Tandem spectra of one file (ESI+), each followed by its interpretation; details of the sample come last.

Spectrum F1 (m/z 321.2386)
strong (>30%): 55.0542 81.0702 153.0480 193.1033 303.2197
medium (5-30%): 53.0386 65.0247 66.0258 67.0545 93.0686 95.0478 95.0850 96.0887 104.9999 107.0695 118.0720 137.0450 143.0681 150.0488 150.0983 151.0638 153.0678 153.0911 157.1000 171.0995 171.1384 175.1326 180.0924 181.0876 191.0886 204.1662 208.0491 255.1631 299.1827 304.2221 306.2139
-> Fragments with one fitting formula: 171.1384 C10H19O2+, 81.0702 C6H9+, 67.0545 C5H7+, 55.0542 C4H7+, 53.0386 C4H5+. It comes off at 9.9 min.

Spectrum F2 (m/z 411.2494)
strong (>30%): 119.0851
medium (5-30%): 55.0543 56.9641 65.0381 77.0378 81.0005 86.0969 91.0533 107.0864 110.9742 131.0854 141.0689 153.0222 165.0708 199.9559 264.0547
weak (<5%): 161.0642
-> Fragments with one fitting formula: 131.0854 C10H11+, 86.0969 C5H12N+, 55.0543 C4H7+. It comes off at 10.0 min.

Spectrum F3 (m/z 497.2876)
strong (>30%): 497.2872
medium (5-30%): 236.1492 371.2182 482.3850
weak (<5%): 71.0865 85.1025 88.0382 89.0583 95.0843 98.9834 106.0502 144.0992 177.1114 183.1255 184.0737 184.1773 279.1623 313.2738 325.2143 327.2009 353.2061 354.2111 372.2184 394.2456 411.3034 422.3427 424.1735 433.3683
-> Ion formula probably C28H42NaO6+. It comes off at 10.0 min.

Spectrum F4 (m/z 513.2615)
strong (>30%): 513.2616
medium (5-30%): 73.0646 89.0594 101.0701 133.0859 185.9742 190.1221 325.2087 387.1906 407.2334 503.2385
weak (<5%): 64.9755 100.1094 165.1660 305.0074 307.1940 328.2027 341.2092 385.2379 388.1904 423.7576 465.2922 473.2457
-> Fragments with one fitting formula: 133.0859 C6H13O3+, 89.0594 C4H9O2+, 73.0646 C4H9O+. Often a marker: 133.0859 (polyethylene glycol unit), 89.0594 (polyethylene glycol unit); isomers are possible. It comes off at 10.1 min.

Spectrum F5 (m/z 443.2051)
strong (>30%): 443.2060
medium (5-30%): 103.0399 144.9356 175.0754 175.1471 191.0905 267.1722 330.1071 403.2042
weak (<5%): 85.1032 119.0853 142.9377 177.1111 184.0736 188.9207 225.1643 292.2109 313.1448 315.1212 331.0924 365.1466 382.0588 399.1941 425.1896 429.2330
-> Neutral losses: C6H8O6 to 267.1722. Fragments with one fitting formula: 119.0853 C9H11+. It comes off at 10.1 min.

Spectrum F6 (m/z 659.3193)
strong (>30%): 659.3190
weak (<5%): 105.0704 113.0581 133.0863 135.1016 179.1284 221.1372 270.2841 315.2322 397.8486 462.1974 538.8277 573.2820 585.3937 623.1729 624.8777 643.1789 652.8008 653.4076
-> Fragments with one fitting formula: 135.1016 C6H15O3+, 133.0863 C6H13O3+. Often a marker: 133.0863 (polyethylene glycol unit); isomers are possible. It comes off at 10.1 min.

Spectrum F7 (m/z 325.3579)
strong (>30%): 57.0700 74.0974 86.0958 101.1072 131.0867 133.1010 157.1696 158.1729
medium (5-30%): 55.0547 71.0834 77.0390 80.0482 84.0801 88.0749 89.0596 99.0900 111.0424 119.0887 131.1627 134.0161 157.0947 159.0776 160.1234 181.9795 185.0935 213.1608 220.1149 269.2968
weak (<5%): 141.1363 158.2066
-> Ion formula probably C21H45N2+. It comes off at 10.1 min.

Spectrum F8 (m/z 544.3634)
strong (>30%): 55.0545 [C4H7+] 69.0702 [C5H9+] 74.0239 [C2H4NO2+] 79.0547 [C6H7+] 81.0703 [C6H9+] 88.0393 [C3H6NO2+] 93.0699 [C7H9+] 105.0694 [C8H9+] 107.0852 [C8H11+] 119.0856 [C9H11+]
medium (5-30%): 53.0388 [C4H5+] 55.0174 [C3H3O+] 57.0704 [C4H9+] 67.0544 [C5H7+] 70.0296 [C3H4NO+] 71.0859 [C5H11+] 77.0394 [C6H5+] 83.0859 [C6H11+] 91.0542 [C7H7+] 95.0852 [C7H11+] 109.1001 116.0342 [C4H6NO3+] 130.0770 [C10H10+•] 131.0853 [C10H11+] 142.0769 [C11H10+•] 143.0861 [C11H11+] 145.0646 [C10H9O+] 145.1018 [C11H13+] 146.0693 148.0823 155.0855 [C12H11+] 157.1013 [C12H13+] 158.0731 [C11H10O+•] 159.1176 [C12H15+] 160.0846 173.0964 [C12H13O+]
-> Ion formula probably C32H50NO6+. Estimated probability 0.84. It comes off at 10.1 min.

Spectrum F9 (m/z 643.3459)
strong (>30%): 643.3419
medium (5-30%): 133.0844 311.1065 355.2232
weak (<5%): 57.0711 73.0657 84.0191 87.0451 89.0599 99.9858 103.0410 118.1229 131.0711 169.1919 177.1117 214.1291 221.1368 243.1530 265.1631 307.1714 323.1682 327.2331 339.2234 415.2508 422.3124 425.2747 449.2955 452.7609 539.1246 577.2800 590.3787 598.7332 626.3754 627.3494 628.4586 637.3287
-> Ion formula probably C34H52NaO10+. This scan alone may not settle the call. It comes off at 10.3 min.

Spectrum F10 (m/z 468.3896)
strong (>30%): 57.0699 [C4H9+] 71.0855 [C5H11+] 89.0600
medium (5-30%): 55.0545 [C4H7+] 58.0735 62.9818 69.0705 [C5H9+] 83.0864 [C6H11+] 85.1010 [C6H13+]
weak (<5%): 86.0593 93.0687 107.0145 122.9896 147.0124 196.0688
-> [M+NH4]+ of C24H50O7; a weak lead is Hexaethylene glycol monododecyl ether, CCCCCCCCCCCCOCCOCCOCCOCCOCCOCCO or something close to it. Likely class: Organooxygen compounds. Estimated probability 0.54. It comes off at 10.4 min.
Chance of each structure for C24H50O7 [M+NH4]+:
Hexaethylene glycol monododecyl ether, CCCCCCCCCCCCOCCOCCOCCOCCOCCOCCO 54%
not listed 46%

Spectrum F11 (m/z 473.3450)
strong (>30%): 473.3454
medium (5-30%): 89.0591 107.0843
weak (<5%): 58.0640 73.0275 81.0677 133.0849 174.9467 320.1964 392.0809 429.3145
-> [M+Na]+ of C24H50O7; a weak lead is Hexaethylene glycol monododecyl ether, CCCCCCCCCCCCOCCOCCOCCOCCOCCOCCO or something close to it. It comes off at 10.4 min.

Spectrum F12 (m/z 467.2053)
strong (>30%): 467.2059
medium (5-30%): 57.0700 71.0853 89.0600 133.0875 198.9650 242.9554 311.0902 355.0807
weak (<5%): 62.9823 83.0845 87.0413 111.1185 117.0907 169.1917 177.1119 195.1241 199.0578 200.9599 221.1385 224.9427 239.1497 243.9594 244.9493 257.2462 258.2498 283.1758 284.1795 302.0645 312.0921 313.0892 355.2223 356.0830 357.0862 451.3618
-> Fragments with one fitting formula: 117.0907 C6H13O2+, 89.0600 C4H9O2+, 71.0853 C5H11+, 57.0700 C4H9+. Often a marker: 89.0600 (polyethylene glycol unit); isomers are possible. It comes off at 10.5 min.

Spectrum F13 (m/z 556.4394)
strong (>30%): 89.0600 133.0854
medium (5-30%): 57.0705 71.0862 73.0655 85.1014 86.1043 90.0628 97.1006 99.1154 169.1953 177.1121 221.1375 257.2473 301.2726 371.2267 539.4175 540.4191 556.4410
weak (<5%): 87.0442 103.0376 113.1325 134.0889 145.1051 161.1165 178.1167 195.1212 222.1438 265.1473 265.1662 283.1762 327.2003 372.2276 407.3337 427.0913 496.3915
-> Fragments with one fitting formula: 169.1953 C12H25+, 89.0600 C4H9O2+, 85.1014 C6H13+. Often a marker: 89.0600 (polyethylene glycol unit); isomers are possible. It comes off at 10.5 min.

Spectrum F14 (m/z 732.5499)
strong (>30%): 89.0598 [C4H9O2+] 133.0859 [C6H13O3+] 732.5480 [precursor]
medium (5-30%): 57.0705 [C4H9+] 71.0859 [C5H11+] 85.1009 [C6H13+] 87.0440 [C4H7O2+] 117.0914 [C6H13O2+] 177.1119 [C8H17O4+] 221.1388 [C10H21O5+] 257.2458 258.2484 301.2733 [C18H37O3+] 547.3322 [C24H51O13+] 549.4903 715.5200 [C36H75O13+] 716.5264
weak (<5%): 90.0628 91.0749 [C4H11O2+] 99.1170 [C7H15+] 118.0954 131.0698 [C6H11O3+] 161.1177 [C8H17O3+] 169.1949 [C12H25+] 175.0938 178.1159 222.1401 265.1656 [C12H25O6+] 309.1910 [C14H29O7+] 310.1935 311.2048 353.2160 550.4908 655.3630 703.4188 717.5276
-> [M+NH4]+ of C36H74O13; a weak lead is CCCCCCCCCCCCOCCOCCOCCOCCOCCOCCOCCOCCOCCOCCOCCOCCO or something close to it. Likely class: Organooxygen compounds. Estimated probability 0.52. It comes off at 10.6 min.
Chance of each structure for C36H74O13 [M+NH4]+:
CCCCCCCCCCCCOCCOCCOCCOCCOCCOCCOCCOCCOCCOCCOCCOCCO 42%
not listed 58%

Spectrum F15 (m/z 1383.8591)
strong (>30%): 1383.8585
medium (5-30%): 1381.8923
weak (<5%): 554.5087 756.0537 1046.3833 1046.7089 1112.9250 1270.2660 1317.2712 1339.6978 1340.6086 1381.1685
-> Ion formula probably C66H116N14NaO16+. Another ion of the same compound would help confirm this. It comes off at 10.7 min.

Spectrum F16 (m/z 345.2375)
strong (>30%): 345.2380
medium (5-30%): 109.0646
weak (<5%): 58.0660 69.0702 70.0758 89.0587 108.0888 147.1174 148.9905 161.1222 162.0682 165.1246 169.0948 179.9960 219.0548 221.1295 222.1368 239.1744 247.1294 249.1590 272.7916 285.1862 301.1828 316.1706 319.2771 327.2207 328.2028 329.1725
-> Fragments with one fitting formula: 109.0646 C7H9O+, 69.0702 C5H9+. It comes off at 10.8 min.

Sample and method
Organism or sample type: Tolypocladium inflatum
Acquired on: 6545 Q-TOF LC/MS
Study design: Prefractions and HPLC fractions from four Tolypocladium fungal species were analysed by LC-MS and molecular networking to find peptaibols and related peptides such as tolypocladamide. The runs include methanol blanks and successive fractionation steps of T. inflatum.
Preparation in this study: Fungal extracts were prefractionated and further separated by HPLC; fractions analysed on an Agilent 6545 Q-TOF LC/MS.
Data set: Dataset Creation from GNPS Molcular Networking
